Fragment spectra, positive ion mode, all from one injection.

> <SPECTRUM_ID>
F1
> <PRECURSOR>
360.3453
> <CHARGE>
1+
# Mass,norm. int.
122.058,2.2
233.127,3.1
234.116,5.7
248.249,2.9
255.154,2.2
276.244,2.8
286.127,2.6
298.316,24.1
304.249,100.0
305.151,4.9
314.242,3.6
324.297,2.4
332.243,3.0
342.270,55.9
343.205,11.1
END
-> Tentative composition C21H46NO3+. This scan alone may not settle the call. Some main peaks are unassigned, so the spectrum may be mixed. Eluted at 1250 s.

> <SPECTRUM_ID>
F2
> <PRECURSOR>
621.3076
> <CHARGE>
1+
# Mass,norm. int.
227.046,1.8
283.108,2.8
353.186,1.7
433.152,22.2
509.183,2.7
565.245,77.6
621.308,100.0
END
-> Tentative composition C33H51O7P2+. The call may need more than this one scan. Eluted at 1255 s.
Assigned peaks: 433.152 C19H31O7P2+; 565.245 C29H43O7P2+; 621.308 C33H51O7P2+ (precursor)

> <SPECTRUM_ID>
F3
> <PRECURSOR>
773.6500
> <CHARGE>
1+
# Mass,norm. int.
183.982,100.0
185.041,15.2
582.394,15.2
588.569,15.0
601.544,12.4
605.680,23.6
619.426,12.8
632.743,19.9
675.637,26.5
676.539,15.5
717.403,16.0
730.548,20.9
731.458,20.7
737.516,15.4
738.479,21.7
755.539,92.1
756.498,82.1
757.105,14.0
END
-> Composition C44H90N2O6P+; not identified further. This scan alone may not settle the call. Some main peaks are unassigned, so the spectrum may be mixed. Eluted at 1375 s.

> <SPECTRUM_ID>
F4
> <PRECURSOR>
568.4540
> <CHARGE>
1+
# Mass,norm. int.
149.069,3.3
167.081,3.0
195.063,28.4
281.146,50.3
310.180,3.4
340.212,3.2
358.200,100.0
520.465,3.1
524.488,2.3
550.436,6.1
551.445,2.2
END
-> Tentative composition C33H62NO6+. This scan alone may not settle the call. Some main peaks are unassigned, so the spectrum may be mixed. Eluted at 1390 s.

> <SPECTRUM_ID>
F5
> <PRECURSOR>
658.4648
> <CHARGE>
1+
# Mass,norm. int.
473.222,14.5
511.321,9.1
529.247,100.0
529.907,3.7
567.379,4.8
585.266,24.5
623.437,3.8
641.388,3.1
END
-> Composition C39H64NO7+; not identified further. This scan alone may not settle the call. Some main peaks are unassigned, so the spectrum may be mixed. Eluted at 1304 s.

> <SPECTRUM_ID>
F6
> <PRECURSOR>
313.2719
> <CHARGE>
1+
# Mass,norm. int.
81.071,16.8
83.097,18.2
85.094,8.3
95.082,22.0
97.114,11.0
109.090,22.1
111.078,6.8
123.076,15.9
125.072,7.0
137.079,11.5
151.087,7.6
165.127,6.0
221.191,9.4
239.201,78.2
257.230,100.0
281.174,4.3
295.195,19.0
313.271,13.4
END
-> Composition C19H37O3+; not identified further. This scan alone may not settle the call. Some main peaks are unassigned, so the spectrum may be mixed. Eluted at 1308 s.

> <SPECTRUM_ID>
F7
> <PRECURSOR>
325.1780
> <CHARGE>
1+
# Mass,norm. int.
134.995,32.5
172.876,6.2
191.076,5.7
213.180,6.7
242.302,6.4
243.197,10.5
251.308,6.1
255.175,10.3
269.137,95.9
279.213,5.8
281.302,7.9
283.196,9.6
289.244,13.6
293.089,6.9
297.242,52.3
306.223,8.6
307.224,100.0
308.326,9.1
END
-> Tentative composition C21H25O3+. This scan alone may not settle the call. Some main peaks are unassigned, so the spectrum may be mixed. Eluted at 1350 s.

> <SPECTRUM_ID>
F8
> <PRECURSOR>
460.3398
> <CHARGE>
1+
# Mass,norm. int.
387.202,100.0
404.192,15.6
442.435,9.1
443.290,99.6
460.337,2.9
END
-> Composition C28H46NO4+; not identified further. This scan alone may not settle the call. Some main peaks are unassigned, so the spectrum may be mixed. Eluted at 1267 s.

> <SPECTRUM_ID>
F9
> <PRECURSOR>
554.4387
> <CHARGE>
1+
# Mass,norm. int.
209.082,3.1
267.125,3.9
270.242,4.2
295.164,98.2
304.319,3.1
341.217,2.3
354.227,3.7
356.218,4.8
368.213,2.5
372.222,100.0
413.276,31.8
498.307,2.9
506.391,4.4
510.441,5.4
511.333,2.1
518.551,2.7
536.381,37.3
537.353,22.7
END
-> Composition C32H60NO6+; not identified further. This scan alone may not settle the call. Some main peaks are unassigned, so the spectrum may be mixed. Eluted at 1259 s.

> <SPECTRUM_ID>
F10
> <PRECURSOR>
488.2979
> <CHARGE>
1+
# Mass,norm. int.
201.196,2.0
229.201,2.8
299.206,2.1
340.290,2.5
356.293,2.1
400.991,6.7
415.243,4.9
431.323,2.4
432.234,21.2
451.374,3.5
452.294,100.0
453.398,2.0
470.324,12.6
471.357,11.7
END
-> Tentative composition C28H42NO6+. This scan alone may not settle the call. Some main peaks are unassigned, so the spectrum may be mixed. Eluted at 1381 s.

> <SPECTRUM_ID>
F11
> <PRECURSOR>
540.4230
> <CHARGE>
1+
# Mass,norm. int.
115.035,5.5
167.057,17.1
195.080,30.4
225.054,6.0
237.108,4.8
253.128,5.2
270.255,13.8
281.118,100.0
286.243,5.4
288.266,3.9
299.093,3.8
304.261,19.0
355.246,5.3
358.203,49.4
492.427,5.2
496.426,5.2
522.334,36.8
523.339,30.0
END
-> Tentative composition C31H58NO6+. Eluted at 1283 s.

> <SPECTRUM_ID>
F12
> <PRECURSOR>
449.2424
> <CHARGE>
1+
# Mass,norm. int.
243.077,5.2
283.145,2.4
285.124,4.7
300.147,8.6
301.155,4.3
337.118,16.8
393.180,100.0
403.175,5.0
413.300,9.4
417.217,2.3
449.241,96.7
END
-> Precursor loses C4H8 to 393.180. Formula candidates: C25H38O5P+ (81% of fragment height). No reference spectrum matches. Eluted at 1249 s.

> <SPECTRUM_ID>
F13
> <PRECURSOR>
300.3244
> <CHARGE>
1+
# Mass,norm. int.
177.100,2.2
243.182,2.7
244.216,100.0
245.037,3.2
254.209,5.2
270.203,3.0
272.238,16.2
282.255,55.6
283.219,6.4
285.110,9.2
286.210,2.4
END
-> Composition C19H42NO+; not identified further. This scan alone may not settle the call. Some main peaks are unassigned, so the spectrum may be mixed. Eluted at 1328 s.

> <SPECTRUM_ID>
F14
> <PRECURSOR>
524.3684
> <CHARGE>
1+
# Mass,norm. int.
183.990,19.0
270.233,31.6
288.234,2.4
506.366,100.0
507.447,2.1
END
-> Composition C26H55NO7P+; not identified further. Some main peaks are unassigned, so the spectrum may be mixed. Eluted at 1281 s.

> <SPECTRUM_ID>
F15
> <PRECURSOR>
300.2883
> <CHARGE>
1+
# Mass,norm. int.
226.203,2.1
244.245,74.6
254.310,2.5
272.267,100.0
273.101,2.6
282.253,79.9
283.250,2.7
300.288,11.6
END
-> Composition C18H38NO2+; not identified further. Some main peaks are unassigned, so the spectrum may be mixed. Eluted at 1264 s.

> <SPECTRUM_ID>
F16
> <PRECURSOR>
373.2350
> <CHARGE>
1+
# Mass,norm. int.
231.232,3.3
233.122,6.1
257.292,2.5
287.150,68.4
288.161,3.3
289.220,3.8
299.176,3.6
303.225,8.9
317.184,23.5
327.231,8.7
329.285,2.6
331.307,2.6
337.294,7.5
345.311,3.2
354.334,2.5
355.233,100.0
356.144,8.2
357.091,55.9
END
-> Tentative composition C23H33O4+. This scan alone may not settle the call. Some main peaks are unassigned, so the spectrum may be mixed. Eluted at 1320 s.

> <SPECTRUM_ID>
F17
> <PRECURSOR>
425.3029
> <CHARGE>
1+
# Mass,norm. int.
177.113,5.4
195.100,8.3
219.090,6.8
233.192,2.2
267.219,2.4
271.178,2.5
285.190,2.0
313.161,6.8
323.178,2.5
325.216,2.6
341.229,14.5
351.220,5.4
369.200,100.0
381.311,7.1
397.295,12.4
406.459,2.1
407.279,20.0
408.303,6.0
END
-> Composition C28H41O3+; not identified further. This scan alone may not settle the call. Some main peaks are unassigned, so the spectrum may be mixed. Eluted at 1386 s.

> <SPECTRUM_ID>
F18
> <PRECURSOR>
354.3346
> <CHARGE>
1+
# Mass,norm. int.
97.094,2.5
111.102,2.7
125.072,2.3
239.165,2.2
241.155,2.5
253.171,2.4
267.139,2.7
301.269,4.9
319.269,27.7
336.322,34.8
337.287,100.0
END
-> Tentative composition C22H44NO2+. This scan alone may not settle the call. Some main peaks are unassigned, so the spectrum may be mixed. Eluted at 1260 s.

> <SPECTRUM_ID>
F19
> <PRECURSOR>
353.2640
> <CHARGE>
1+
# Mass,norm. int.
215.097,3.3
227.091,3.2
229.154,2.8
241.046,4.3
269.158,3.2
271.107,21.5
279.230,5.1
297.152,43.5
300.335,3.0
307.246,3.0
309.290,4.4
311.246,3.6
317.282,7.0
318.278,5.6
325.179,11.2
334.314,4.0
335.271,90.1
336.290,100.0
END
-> Composition C19H38NaO4+; not identified further. This ion alone may not settle the call. Some main peaks are unassigned, so the spectrum may be mixed. Eluted at 1335 s.

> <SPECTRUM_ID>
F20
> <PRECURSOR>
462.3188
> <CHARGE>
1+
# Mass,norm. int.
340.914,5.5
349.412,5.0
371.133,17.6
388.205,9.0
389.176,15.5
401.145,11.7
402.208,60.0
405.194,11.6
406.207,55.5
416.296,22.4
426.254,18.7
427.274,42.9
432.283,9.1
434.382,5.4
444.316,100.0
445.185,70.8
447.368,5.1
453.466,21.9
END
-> Tentative composition C27H44NO5+. Some main peaks are unassigned, so the spectrum may be mixed. Eluted at 1292 s.

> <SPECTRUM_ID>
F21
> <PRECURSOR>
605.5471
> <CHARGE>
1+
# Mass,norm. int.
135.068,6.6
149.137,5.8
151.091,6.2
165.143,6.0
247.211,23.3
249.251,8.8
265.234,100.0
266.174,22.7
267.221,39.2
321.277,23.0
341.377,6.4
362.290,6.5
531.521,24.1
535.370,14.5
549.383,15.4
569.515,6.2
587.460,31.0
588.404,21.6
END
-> Composition C39H73O4+; not identified further. This scan alone may not settle the call. Eluted at 1365 s.

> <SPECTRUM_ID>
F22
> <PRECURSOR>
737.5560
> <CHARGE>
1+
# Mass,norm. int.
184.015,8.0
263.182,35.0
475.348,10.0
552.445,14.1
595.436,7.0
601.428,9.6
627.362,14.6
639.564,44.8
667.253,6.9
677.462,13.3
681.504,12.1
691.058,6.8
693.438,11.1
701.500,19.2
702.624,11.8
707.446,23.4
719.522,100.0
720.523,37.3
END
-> Tentative composition C42H78N2O6P+. This scan alone may not settle the call. Eluted at 1376 s.

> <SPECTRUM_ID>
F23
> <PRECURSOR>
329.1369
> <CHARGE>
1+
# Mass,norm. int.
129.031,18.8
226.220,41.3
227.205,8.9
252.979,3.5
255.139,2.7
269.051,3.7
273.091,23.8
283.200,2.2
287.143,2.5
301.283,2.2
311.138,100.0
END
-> Tentative composition C19H21O5+. This scan alone may not settle the call. Some main peaks are unassigned, so the spectrum may be mixed. Eluted at 1357 s.

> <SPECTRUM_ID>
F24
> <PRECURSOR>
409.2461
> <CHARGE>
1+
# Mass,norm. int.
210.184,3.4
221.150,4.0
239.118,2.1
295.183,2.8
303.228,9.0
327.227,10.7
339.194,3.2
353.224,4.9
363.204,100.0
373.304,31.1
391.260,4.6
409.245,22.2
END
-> Tentative composition C25H33N2O3+. This scan alone may not settle the call. Eluted at 1237 s.
Assigned peaks: 363.204 C23H27N2O2+; 409.245 C25H33N2O3+ (precursor)

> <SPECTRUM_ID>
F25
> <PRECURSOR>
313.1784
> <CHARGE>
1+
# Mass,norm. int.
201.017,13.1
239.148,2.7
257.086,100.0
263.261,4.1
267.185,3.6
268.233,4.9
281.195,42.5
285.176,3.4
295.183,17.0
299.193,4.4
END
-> Tentative composition C20H25O3+. This scan alone may not settle the call. Some main peaks are unassigned, so the spectrum may be mixed. Eluted at 1244 s.

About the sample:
Species: Homo sapiens
MS platform: LTQ Orbitrap Velos
Preparation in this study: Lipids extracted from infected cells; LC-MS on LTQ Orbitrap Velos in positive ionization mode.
Dose: MOI 5
Time: 12 h post-infection
Treatment: icSARS-CoV infection
Strain: 2B4
Method: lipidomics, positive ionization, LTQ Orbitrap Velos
Material: cells
Data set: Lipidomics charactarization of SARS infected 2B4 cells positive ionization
